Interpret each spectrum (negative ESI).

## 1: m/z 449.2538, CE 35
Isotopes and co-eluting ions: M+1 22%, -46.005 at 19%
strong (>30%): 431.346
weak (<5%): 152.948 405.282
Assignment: Tentative composition C25H37O7-. Another ion of the same compound would help confirm this. Much of the strong signal is not assigned to this ion. Retention 82.3 min.

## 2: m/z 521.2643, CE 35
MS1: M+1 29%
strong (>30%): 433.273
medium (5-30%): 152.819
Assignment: Ranked ion formulas (unconfirmed): C30H37N2O6-, score 0.14. Retention 83.7 min.

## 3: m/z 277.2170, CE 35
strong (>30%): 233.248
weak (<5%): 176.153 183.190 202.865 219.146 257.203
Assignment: Tentative composition C18H29O2-. A better scan would help confirm this. Much of the strong signal is not assigned to this ion. Retention 80.5 min.

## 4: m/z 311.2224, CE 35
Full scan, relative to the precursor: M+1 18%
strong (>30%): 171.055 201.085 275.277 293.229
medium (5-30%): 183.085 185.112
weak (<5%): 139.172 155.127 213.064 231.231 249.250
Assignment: Tentative composition C18H31O4-. Much of the strong signal is not assigned to this ion. Retention 78.8 min.

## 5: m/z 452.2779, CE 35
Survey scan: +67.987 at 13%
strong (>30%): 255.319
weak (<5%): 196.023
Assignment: Composition C21H43NO7P-; not identified further. A better scan would help confirm this. Much of the strong signal is not assigned to this ion. Retention 84.1 min.

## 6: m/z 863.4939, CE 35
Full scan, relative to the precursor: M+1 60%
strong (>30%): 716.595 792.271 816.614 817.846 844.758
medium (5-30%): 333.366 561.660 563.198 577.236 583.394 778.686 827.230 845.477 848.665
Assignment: Tentative composition C50H71O12-. Another ion of the same compound would help confirm this. Much of the strong signal is not assigned to this ion. Retention 82.3 min.

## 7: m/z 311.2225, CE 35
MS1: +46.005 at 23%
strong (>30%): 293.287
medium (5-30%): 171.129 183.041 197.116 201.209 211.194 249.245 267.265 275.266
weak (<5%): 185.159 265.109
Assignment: Tentative composition C18H31O4-. Much of the strong signal is not assigned to this ion. Retention 79.5 min.

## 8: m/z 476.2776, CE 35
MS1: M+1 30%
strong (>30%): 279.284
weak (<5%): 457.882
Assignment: Composition C23H43NO7P-; not identified further. A better scan would help confirm this. Retention 78.6 min.

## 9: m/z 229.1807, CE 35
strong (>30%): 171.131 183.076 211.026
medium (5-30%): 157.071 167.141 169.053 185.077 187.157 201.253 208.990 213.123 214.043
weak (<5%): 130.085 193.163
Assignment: Tentative composition C13H25O3-. A better scan would help confirm this. Much of the strong signal is not assigned to this ion. Retention 81.4 min.

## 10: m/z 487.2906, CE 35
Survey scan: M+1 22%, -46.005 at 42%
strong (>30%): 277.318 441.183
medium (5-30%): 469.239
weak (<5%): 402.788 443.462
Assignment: Composition C25H43O9-; not identified further. A better scan would help confirm this. Much of the strong signal is not assigned to this ion. Retention 83.8 min.

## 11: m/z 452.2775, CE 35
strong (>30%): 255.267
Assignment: Tentative composition C21H43NO7P-. A better scan would help confirm this. Retention 84.2 min.

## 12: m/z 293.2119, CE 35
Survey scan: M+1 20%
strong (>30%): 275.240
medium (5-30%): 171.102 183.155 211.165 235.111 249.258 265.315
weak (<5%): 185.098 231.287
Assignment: Tentative composition C18H29O3-. A better scan would help confirm this. Much of the strong signal is not assigned to this ion. Retention 83.5 min.

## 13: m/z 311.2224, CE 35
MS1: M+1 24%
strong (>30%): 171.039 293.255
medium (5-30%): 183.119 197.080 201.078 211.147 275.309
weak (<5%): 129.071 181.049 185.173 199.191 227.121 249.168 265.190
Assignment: Tentative composition C18H31O4-. Much of the strong signal is not assigned to this ion. Retention 80.1 min.

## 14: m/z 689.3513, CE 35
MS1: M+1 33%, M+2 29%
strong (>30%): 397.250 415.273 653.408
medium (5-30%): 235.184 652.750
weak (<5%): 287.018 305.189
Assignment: Tentative composition C31H58ClO14-. Another ion of the same compound would help confirm this. Retention 78.9 min.

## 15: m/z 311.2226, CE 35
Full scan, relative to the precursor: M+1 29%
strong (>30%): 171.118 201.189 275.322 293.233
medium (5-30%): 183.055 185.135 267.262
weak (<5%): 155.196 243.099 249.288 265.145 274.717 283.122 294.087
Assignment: Tentative composition C18H31O4-. Much of the strong signal is not assigned to this ion. Retention 80.9 min.

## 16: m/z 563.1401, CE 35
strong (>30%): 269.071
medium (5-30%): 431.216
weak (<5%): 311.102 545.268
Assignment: Composition C26H27O14-; not identified further. A better scan would help confirm this. Much of the strong signal is not assigned to this ion. The spectrum may be mixed. Retention 81.1 min.

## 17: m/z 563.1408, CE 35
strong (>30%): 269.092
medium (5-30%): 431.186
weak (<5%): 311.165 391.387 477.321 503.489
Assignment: Tentative composition C26H27O14-. A better scan would help confirm this. Much of the strong signal is not assigned to this ion. The spectrum may be mixed. Retention 80.1 min.

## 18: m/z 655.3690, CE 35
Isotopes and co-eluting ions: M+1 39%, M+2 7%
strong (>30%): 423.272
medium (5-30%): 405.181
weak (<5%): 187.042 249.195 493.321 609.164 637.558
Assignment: Tentative composition C34H55O12-. A better scan would help confirm this. Retention 82.0 min.

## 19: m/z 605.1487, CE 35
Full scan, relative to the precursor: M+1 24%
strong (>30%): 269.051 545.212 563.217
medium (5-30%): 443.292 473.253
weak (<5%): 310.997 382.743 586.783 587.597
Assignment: Tentative composition C28H29O15-. Much of the strong signal is not assigned to this ion. Retention 81.5 min.

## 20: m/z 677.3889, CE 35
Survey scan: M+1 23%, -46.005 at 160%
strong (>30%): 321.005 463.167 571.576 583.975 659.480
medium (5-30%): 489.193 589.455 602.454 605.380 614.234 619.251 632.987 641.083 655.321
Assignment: Tentative composition C37H57O11-. A better scan would help confirm this. Much of the strong signal is not assigned to this ion. Retention 80.3 min.

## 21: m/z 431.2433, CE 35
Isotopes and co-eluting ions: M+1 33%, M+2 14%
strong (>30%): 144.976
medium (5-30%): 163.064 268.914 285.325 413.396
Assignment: Tentative composition C25H35O6-. A better scan would help confirm this. Much of the strong signal is not assigned to this ion. Retention 83.7 min.

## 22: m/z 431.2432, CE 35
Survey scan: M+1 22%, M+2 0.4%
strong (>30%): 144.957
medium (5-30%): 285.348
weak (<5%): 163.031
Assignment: Composition C25H35O6-; not identified further. A better scan would help confirm this. Much of the strong signal is not assigned to this ion. Retention 83.2 min.

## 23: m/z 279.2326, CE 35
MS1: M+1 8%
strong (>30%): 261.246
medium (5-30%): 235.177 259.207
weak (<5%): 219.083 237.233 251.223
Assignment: Tentative composition C18H31O2-. Much of the strong signal is not assigned to this ion. Retention 79.9 min.

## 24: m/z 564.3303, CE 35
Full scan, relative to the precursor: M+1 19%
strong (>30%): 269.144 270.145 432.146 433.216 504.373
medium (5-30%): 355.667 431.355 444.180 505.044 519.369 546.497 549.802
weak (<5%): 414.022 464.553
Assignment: Composition C27H51NO9P-; not identified further. A better scan would help confirm this. Retention 82.8 min.

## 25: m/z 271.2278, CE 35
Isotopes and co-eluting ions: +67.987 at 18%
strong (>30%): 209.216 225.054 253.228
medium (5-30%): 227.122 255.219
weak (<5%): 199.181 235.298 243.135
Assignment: Tentative composition C16H31O3-. A better scan would help confirm this. Much of the strong signal is not assigned to this ion. Retention 81.5 min.

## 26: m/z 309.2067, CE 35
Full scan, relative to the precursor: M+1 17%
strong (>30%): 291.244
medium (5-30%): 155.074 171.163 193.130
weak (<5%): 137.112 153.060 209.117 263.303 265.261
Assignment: Composition C18H29O4-; not identified further. A better scan would help confirm this. Much of the strong signal is not assigned to this ion. Retention 83.9 min.

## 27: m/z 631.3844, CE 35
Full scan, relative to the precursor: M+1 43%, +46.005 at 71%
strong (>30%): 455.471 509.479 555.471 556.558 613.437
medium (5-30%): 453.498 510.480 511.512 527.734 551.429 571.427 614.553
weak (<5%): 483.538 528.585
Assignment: Tentative composition C36H55O9-. Another ion of the same compound would help confirm this. Much of the strong signal is not assigned to this ion. Retention 80.4 min.

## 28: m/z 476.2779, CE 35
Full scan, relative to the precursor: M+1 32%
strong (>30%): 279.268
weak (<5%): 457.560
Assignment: Composition C23H43NO7P-; not identified further. A better scan would help confirm this. Retention 79.7 min.

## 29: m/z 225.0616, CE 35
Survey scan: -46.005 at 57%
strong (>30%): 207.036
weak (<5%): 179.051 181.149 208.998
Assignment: Composition C7H13O8-; not identified further. A better scan would help confirm this. Much of the strong signal is not assigned to this ion. Retention 81.4 min.

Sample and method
Listed for the study as a whole: Petroselinum crispum, blank sample
MS platform: LTQ-FT (Thermo Fisher Scientific)
This injection: tissue: shoot; organism: Petroselinum crispum; treatment: cultivation shelf grown, 15N labeled; cultivar: Paramount
Dataset: LC-MS analysis of parsley
Repository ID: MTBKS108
